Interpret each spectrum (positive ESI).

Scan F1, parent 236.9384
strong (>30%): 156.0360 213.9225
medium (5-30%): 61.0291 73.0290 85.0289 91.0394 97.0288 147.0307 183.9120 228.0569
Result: Likely inorganic or metal-containing ion. This scan alone may not settle the call. It comes off at 36 s.

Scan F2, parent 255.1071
strong (>30%): 57.0343 [C3H5O+] 61.0291 [C2H5O2+] 75.0447 [C3H7O2+] 85.0289 [C4H5O2+] 91.0395 [C3H7O3+] 93.0551 [C3H9O3+] 97.0288 [C5H5O2+] 145.0495 [C6H9O4+] 163.0600 [C6H11O5+ (C3H8O3 lost)]
medium (5-30%): 127.0391 [C6H7O3+]
Result: [M+H]+ of C9H18O8; a weak lead is OCC(O)COC1OC(CO)C(O)C(O)C1O or something close to it. It comes off at 39 s.
Candidates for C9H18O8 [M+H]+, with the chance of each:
- OCC(O)COC1OC(CO)C(O)C(O)C1O: 50%
- 2-(alpha-galactosyl)glycerol, OCC(CO)OC1OC(CO)C(O)C(O)C1O: 23%
- OCC(O)COC1(O)COC(C(O)CO)C1O: 3%
- something else: 24%

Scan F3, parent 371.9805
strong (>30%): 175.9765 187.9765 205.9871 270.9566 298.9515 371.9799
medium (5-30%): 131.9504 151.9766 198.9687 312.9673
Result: Likely inorganic or metal-containing ion. It comes off at 40 s.

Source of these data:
Source given for the study: environmental samples
Preparation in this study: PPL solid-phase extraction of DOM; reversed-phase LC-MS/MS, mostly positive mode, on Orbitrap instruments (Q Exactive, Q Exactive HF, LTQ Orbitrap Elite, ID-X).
Material: algae extract
Extract: PPL solid-phase extraction
Method: laboratory 9
Project: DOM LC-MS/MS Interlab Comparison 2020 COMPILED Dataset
